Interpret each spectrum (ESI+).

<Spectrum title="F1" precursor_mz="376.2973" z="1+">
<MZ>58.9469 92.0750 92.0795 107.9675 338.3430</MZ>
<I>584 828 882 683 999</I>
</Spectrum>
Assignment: Composition C22H43KNO+; not identified further. Another ion of the same compound would help confirm this. Much of the strong signal is not assigned to this ion. Eluted at 8.8 min. CE 30.

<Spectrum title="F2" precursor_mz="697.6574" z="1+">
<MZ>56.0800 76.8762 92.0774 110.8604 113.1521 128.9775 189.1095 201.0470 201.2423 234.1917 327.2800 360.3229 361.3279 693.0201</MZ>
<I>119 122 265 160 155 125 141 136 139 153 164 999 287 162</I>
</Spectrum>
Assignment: Composition C44H86N2NaO2+; not identified further. Another ion of the same compound would help confirm this. Much of the strong signal is not assigned to this ion. Eluted at 8.8 min. CE 30.

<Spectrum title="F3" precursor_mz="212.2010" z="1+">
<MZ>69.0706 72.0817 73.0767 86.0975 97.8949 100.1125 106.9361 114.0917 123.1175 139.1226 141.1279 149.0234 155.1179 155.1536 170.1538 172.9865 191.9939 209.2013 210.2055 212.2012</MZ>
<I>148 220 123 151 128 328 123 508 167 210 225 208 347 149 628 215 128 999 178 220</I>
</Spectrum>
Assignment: Likely formula C13H25NO ([M+H]+, ion C13H26NO+). Much of the strong signal is not assigned to this ion. Eluted at 8.8 min. CE 30.

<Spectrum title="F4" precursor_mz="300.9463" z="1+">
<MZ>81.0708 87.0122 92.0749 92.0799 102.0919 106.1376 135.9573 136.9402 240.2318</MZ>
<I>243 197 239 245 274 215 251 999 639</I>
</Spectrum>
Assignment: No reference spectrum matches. No formula scored well. By mass alone: 81.0708 C6H9+. Eluted at 8.8 min. CE 30.

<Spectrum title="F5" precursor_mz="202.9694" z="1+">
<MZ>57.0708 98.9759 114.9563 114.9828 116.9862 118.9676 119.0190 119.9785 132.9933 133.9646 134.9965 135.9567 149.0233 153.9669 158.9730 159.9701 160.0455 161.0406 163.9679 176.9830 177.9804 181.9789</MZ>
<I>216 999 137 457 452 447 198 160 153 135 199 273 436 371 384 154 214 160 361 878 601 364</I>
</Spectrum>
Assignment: Reads as inorganic or metal-containing ion. The spectrum may be mixed. Eluted at 8.9 min. CE 30.

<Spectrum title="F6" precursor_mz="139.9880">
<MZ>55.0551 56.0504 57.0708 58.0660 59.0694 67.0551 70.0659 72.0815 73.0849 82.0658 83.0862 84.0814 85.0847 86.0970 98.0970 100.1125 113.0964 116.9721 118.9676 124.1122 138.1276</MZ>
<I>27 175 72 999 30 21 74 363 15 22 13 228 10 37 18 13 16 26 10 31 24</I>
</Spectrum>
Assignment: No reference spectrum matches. No formula scored well. Eluted at 8.9 min. CE 30.

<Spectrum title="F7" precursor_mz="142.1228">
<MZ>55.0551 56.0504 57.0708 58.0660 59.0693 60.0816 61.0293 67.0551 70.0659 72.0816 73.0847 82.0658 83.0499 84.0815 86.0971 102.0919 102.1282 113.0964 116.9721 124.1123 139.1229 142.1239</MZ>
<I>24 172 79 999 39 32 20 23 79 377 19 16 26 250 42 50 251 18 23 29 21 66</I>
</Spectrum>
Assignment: Likely formula C8H15NO ([M+H]+, ion C8H16NO+). The spectrum may be mixed. Eluted at 8.9 min. CE 30.
Annotated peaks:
56.0504 = C3H6N+ (loss of C5H10O)
57.0708 = C4H9+ (loss of C4H7NO)
58.0660 = C3H8N+ (loss of C5H8O)
70.0659 = C4H8N+ (loss of C4H8O)
72.0816 = C4H10N+ (loss of C4H6O)
84.0815 = C5H10N+ (loss of C3H6O)
86.0971 = C5H12N+ (loss of C3H4O)
102.0919 = C5H12NO+ (loss of C3H4)
142.1239 = C8H16NO+ precursor

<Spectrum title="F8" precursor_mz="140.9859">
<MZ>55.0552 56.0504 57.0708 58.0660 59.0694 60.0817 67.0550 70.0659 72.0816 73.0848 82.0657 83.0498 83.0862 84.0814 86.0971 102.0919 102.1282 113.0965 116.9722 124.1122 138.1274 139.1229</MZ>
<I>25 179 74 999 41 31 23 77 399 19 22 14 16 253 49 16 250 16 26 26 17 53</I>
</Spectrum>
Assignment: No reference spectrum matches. No formula scored well. The spectrum may be mixed. Eluted at 8.9 min. CE 30.

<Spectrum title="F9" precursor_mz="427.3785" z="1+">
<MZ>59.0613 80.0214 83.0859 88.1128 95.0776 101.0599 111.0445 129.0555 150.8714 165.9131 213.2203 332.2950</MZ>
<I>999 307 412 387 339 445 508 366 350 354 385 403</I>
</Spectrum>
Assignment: Tentative composition C26H51O4+. A better scan would help confirm this. Much of the strong signal is not assigned to this ion. Eluted at 8.9 min. CE 30.

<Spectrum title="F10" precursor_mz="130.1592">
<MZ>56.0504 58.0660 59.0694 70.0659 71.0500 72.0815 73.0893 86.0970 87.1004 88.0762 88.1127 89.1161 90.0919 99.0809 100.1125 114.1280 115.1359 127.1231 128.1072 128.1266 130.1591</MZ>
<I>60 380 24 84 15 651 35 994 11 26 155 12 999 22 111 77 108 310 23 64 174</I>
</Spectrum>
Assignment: Composition C8H20N+; not identified further. Likely class: Organonitrogen compounds. Eluted at 8.9 min. CE 30.
Ranked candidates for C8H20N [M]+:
diethyl-methyl-propylazanium, CCC[N+](C)(CC)CC, p=6%
Tetraethylammonium, CC[N+](CC)(CC)CC, p=4%
not listed, p=90%
Annotated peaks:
58.0660 = C3H8N+ (loss of C5H12)
72.0815 = C4H10N+ (loss of C4H10)
86.0970 = C5H12N+ (loss of C3H8)
88.1127 = C5H14N+ (loss of C3H6)
100.1125 = C6H14N+ (loss of C2H6)
114.1280 = C7H16N+ (loss of CH4)
130.1591 = C8H20N+ precursor

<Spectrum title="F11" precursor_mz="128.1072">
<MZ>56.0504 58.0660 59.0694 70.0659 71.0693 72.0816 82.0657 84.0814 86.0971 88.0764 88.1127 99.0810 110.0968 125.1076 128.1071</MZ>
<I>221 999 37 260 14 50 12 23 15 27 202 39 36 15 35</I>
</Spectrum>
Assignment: Likely formula C7H13NO ([M+H]+, ion C7H14NO+). The spectrum may be mixed. Eluted at 8.9 min. CE 30.
Annotated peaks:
56.0504 = C3H6N+ (loss of C4H8O)
58.0660 = C3H8N+ (loss of C4H6O)
70.0659 = C4H8N+ (loss of C3H6O)
72.0816 = C4H10N+ (loss of C3H4O)
128.1071 = C7H14NO+ precursor

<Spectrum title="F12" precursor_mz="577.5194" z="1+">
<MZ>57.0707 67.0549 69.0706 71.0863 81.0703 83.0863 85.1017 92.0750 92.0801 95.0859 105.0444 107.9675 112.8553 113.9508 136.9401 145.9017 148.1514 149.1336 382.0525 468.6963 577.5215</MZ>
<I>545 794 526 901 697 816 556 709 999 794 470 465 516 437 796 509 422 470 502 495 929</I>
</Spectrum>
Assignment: Tentative composition C37H69O4+. Eluted at 8.9 min. CE 30.

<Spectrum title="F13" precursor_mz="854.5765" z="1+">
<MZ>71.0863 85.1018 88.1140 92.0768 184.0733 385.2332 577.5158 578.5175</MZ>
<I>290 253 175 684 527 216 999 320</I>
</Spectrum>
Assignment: Tentative composition C43H85NO13P+. Eluted at 8.9 min. CE 30.

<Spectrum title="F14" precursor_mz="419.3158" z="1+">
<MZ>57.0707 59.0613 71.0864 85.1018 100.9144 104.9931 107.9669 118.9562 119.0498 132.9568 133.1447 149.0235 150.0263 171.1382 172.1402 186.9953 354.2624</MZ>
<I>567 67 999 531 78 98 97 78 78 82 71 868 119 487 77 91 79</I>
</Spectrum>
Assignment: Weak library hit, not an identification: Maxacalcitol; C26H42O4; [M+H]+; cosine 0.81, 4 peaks. Candidate ion formulas, none certain: C26H43O4+ (score 0.90, explains 58%). If right, neutral C26H42O4, [M+H]+. Assuming C26H43O4+: main product ions: 171.1382 C10H19O2+, 149.0235 C8H5O3+, 119.0498 C8H7O+, 85.1018 C6H13+, 71.0864 C5H11+, 57.0707 C4H9+. Eluted at 9.0 min. CE 30.

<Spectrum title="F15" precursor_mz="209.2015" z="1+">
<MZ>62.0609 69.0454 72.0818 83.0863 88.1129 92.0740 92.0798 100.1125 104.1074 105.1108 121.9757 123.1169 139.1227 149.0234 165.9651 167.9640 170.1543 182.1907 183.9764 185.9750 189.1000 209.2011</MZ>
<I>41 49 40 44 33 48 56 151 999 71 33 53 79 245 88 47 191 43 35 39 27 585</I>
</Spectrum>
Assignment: Tentative composition C13H25N2+. The call may need more than this one scan. Much of the strong signal is not assigned to this ion. Eluted at 9.0 min. CE 30.

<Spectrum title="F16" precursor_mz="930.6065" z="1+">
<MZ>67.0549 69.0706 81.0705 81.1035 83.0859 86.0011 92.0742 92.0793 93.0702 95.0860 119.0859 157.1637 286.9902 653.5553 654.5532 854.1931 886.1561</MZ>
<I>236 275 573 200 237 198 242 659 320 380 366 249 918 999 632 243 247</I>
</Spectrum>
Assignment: Tentative composition C49H89NO13P+. Eluted at 9.0 min. CE 30.
Annotated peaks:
67.0549 = C5H7+
69.0706 = C5H9+
81.0705 = C6H9+
83.0859 = C6H11+
93.0702 = C7H9+
95.0860 = C7H11+
119.0859 = C9H11+

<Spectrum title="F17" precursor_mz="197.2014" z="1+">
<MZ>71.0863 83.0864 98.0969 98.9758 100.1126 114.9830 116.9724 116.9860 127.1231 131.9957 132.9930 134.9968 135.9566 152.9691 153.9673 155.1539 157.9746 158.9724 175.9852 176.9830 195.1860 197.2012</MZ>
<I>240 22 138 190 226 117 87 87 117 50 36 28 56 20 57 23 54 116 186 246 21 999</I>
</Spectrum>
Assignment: Tentative composition C12H25N2+. The call may need more than this one scan. Eluted at 9.0 min. CE 30.

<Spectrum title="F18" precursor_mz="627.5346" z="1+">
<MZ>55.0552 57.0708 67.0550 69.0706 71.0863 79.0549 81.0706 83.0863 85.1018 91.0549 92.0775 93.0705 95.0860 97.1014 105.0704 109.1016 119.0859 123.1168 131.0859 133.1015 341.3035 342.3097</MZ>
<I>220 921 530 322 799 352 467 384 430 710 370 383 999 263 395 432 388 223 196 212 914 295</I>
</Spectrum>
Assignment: Tentative composition C41H71O4+. Eluted at 9.0 min. CE 30.
Annotated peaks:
55.0552 = C4H7+
57.0708 = C4H9+
67.0550 = C5H7+
69.0706 = C5H9+
71.0863 = C5H11+
79.0549 = C6H7+
81.0706 = C6H9+
83.0863 = C6H11+
85.1018 = C6H13+
91.0549 = C7H7+
93.0705 = C7H9+
95.0860 = C7H11+
97.1014 = C7H13+
105.0704 = C8H9+
109.1016 = C8H13+
119.0859 = C9H11+
123.1168 = C9H15+
131.0859 = C10H11+
133.1015 = C10H13+

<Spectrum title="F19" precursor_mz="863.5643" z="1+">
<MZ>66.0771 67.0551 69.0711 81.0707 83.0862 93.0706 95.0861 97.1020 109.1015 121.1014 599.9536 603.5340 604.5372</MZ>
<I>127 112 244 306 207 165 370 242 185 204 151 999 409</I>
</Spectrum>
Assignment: Composition C45H84O13P+; not identified further. Likely class: Glycerophospholipids. Eluted at 9.0 min. CE 30.
Annotated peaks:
67.0551 = C5H7+
69.0711 = C5H9+
81.0707 = C6H9+
83.0862 = C6H11+
93.0706 = C7H9+
95.0861 = C7H11+
97.1020 = C7H13+
109.1015 = C8H13+
121.1014 = C9H13+

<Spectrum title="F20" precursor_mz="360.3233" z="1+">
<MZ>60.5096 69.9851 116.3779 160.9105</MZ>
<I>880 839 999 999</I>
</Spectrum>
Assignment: Composition C22H43NNaO+; not identified further. Another ion of the same compound would help confirm this. Much of the strong signal is not assigned to this ion. Eluted at 9.0 min. CE 30.

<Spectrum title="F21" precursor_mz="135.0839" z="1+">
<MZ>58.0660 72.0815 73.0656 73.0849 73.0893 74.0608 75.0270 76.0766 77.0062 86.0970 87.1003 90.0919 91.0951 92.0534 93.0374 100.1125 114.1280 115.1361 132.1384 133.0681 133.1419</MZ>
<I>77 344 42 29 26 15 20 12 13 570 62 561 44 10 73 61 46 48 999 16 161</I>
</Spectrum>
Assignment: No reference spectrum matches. No formula scored well. By mass alone: 72.0815 C4H10N+. Eluted at 9.1 min. CE 30.

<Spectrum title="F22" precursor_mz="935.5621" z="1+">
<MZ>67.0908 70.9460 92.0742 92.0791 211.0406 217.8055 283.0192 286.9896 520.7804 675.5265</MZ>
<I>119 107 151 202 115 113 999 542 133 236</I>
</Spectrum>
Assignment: Likely formula C49H85O13P ([M+Na]+, ion C49H85NaO13P+). Eluted at 9.1 min. CE 30.

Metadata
Organism or sample type: Homo sapiens
Instrument: Thermo Q Exactive Orbitrap
Material: cultured cells
Strain: mobilized peripheral blood CD34+ cells
This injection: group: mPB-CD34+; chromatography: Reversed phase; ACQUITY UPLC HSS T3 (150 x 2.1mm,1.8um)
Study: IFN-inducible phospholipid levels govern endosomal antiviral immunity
